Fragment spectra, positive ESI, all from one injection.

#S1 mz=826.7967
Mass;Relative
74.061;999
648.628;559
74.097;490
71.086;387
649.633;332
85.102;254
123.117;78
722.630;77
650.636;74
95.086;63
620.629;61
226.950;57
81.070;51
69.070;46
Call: Small ions: 123.117 C9H15+, 95.086 C7H11+, 85.102 C6H13+, 81.070 C6H9+, 74.097 C4H12N+, 74.061 C3H8NO+, 71.086 C5H11+. No confident formula. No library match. Eluted at 689 s.

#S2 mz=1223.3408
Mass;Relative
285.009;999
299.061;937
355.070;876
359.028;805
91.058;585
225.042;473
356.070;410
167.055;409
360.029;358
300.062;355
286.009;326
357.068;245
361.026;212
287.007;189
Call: Reads as siloxane background ion. Confidence 0.95. Eluted at 692 s.

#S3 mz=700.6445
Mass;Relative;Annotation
60.045;999;C2H6NO+
226.951;991;
90.977;712;
282.279;687;C18H36NO+
158.964;649;
264.268;419;C18H34N+
95.086;221;C7H11+
74.097;215;C4H12N+
81.070;198;C6H9+
57.071;197;C4H9+
300.289;161;
67.055;159;C5H7+
283.282;149;
69.070;140;C5H9+
Call: Tentative composition C42H86NO6+. Another ion of the same compound would help confirm this. Confidence 0.81. Eluted at 695 s.

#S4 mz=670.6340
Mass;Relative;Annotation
60.045;999;C2H6NO+
296.294;490;
278.284;340;C19H36N+
129.988;323;
74.097;291;C4H12N+
89.060;277;
90.977;239;
265.962;220;
652.623;194;
314.304;181;
57.071;180;C4H9+
226.951;158;
297.298;120;
158.964;115;
Call: Likely the lipid Cer 41:0;O4 (C41H83NO5, [M+H]+). Confidence 0.86. Eluted at 696 s.

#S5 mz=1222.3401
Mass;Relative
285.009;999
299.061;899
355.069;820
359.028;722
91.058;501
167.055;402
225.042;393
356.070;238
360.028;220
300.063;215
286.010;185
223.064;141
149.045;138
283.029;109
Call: Reads as siloxane background ion. Confidence 0.95. Eluted at 697 s.

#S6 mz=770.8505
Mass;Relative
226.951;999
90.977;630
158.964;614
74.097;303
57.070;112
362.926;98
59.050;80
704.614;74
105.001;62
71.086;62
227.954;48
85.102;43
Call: Small ions: 74.097 C4H12N+, 71.086 C5H11+, 57.070 C4H9+. No confident formula. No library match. Eluted at 701 s.

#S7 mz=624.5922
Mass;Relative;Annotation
74.097;999;C4H12N+
606.583;747;C39H76NO3+
322.347;589;
340.357;518;C22H46NO+
60.045;483;C2H6NO+
90.977;451;
95.086;412;C7H11+
607.585;387;
81.070;338;C6H9+
57.071;318;C4H9+
216.923;259;
226.950;235;
69.070;223;C5H9+
67.055;209;C5H7+
Call: Likely the lipid Cer 39:1;O3 (C39H77NO4, [M+H]+). Confidence 0.82. Eluted at 706 s.

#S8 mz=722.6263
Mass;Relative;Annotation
722.627;999;C42H85NNaO6+ (precursor)
74.097;369;C4H12N+
57.071;109;C4H9+
71.086;39;C5H11+
340.283;36;C18H39NNaO3+
59.050;31;C3H7O+
83.086;30;C6H11+
89.060;25;
60.045;25;C2H6NO+
95.086;25;C7H11+
69.071;24;C5H9+
90.977;24;
109.102;23;C8H13+
81.070;21;C6H9+
Call: Tentative composition C42H85NNaO6+. Confidence 0.53. Eluted at 712 s.

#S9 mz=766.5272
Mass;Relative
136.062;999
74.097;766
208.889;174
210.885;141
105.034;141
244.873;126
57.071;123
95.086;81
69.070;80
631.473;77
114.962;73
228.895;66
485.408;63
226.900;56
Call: Small ions: 136.062 C5H6N5+, 95.086 C7H11+, 74.097 C4H12N+, 69.070 C5H9+. No confident formula. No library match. Eluted at 712 s.

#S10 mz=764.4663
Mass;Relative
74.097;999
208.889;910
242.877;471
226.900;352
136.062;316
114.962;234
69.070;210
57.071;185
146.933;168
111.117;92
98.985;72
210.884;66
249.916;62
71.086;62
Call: Small ions: 136.062 C5H6N5+, 111.117 C8H15+, 74.097 C4H12N+, 71.086 C5H11+, 69.070 C5H9+. No confident formula. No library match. Eluted at 714 s.

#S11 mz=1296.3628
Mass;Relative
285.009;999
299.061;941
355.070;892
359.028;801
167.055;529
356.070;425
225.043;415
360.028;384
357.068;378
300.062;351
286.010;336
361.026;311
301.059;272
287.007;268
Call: Reads as siloxane background ion. Confidence 0.95. Eluted at 716 s.

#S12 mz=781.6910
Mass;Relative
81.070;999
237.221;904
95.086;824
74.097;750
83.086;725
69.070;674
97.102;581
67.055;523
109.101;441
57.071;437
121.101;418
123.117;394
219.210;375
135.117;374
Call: Small ions: 135.117 C10H15+, 123.117 C9H15+, 121.101 C9H13+, 109.101 C8H13+, 97.102 C7H13+, 95.086 C7H11+, 83.086 C6H11+, 81.070 C6H9+, 74.097 C4H12N+, 69.070 C5H9+, 67.055 C5H7+. No confident formula. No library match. Eluted at 717 s.

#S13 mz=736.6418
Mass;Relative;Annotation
736.643;999;C43H87NNaO6+ (precursor)
74.097;957;C4H12N+
57.071;186;C4H9+
439.204;92;
495.266;53;
551.331;49;
Call: Tentatively the lipid Cer 43:0;O5 (C43H87NO6, [M+Na]+). Another ion of the same compound would help confirm this. Confidence 0.70. Eluted at 717 s.

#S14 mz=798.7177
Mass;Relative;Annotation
74.097;999;
237.221;618;C16H29O+
81.070;481;C6H9+
57.071;405;C4H9+
95.086;373;C7H11+
83.086;343;C6H11+
97.102;301;C7H13+
67.055;300;C5H7+
69.071;281;C5H9+
109.102;252;C8H13+
71.086;225;C5H11+
121.101;189;C9H13+
473.433;172;
123.117;170;C9H15+
Call: Tentative composition C48H96NO7+. Confidence 0.58. Eluted at 719 s.

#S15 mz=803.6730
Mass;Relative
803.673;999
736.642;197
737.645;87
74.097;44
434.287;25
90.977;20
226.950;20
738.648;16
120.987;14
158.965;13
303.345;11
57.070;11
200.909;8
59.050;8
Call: Small ions: 74.097 C4H12N+, 57.070 C4H9+. No confident formula. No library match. Eluted at 722 s.

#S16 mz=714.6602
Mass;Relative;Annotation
60.045;999;C2H6NO+
296.295;644;C19H38NO+
278.284;387;C19H36N+
95.086;224;C7H11+
81.070;206;C6H9+
314.305;167;
57.071;165;C4H9+
297.298;156;
67.055;148;C5H7+
109.102;136;C8H13+
74.097;135;C4H12N+
83.086;130;C6H11+
69.071;125;C5H9+
696.649;123;
Call: Tentatively the lipid Cer 43:0;O5 (C43H87NO6, [M+H]+). Confidence 0.52. Eluted at 723 s.

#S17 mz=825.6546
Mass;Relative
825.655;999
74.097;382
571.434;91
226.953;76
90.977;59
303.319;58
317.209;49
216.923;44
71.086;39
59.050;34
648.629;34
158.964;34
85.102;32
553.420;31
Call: Small ions: 85.102 C6H13+, 74.097 C4H12N+, 71.086 C5H11+. No confident formula. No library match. Eluted at 724 s.

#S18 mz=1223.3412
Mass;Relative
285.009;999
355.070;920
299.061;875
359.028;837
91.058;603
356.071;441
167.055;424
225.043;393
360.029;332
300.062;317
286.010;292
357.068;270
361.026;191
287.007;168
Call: Reads as siloxane background ion. Confidence 0.95. Eluted at 730 s.

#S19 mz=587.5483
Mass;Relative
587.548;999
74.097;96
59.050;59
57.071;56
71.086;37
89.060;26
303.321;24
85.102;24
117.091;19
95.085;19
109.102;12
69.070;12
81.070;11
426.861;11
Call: Small ions: 117.091 C6H13O2+, 109.102 C8H13+, 95.085 C7H11+, 89.060 C4H9O2+, 85.102 C6H13+, 81.070 C6H9+, 74.097 C4H12N+, 71.086 C5H11+, 69.070 C5H9+. No confident formula. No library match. Eluted at 735 s.

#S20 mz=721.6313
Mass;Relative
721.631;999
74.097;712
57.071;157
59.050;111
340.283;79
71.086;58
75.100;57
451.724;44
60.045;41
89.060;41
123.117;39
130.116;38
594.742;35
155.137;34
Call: Small ions: 123.117 C9H15+, 89.060 C4H9O2+, 74.097 C4H12N+, 71.086 C5H11+, 60.045 C2H6NO+. No confident formula. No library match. Eluted at 740 s.

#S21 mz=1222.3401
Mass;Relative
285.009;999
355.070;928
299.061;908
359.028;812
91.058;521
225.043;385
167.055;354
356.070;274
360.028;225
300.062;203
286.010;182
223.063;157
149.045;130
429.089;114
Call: Reads as siloxane background ion. Confidence 0.95. Eluted at 741 s.

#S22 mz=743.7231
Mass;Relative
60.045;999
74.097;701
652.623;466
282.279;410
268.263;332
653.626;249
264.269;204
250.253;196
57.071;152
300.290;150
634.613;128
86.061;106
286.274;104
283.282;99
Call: Small ions: 86.061 C4H8NO+, 74.097 C4H12N+. No confident formula. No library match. Eluted at 748 s.

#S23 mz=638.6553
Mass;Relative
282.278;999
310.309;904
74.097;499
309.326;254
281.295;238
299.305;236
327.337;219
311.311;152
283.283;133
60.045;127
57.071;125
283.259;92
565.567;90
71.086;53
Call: Small ions: 74.097 C4H12N+, 71.086 C5H11+. No confident formula. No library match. Eluted at 749 s.

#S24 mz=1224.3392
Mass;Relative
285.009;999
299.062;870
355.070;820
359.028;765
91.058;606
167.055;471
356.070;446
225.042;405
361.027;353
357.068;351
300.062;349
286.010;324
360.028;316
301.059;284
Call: Reads as siloxane background ion. Confidence 0.95. Eluted at 755 s.

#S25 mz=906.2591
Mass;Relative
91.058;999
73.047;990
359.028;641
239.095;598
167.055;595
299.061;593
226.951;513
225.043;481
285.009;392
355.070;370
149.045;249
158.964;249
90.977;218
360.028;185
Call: Reads as siloxane background ion. Confidence 0.95. Eluted at 755 s.

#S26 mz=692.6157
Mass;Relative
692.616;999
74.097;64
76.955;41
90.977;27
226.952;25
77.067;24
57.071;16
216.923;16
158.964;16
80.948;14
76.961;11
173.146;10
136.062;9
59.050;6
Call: Ion formula C41H83NNaO5+; adduct and structure open. Another ion of the same compound would help confirm this. Eluted at 757 s.

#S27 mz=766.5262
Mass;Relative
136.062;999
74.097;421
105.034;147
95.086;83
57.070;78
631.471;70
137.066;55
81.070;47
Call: Small ions: 136.062 C5H6N5+, 95.086 C7H11+, 74.097 C4H12N+, 57.070 C4H9+. No confident formula. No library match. Eluted at 759 s.

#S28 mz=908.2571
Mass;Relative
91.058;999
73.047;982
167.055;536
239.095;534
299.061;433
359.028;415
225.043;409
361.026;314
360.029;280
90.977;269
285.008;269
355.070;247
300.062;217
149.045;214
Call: Small ions: 149.045 C5H9O5+. No confident formula. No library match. Eluted at 761 s.

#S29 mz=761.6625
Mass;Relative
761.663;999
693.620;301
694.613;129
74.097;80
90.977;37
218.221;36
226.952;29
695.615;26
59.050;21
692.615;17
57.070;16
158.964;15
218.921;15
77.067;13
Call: Small ions: 74.097 C4H12N+, 59.050 C3H7O+, 57.070 C4H9+. No confident formula. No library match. Eluted at 771 s.

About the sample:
Mass spectrometer: Q Exactive HF
Study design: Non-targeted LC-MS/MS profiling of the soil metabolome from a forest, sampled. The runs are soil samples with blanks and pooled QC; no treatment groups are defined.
Run type: blank
Data set: Tuebingen Forest Soil Meta-Metabolome
Repository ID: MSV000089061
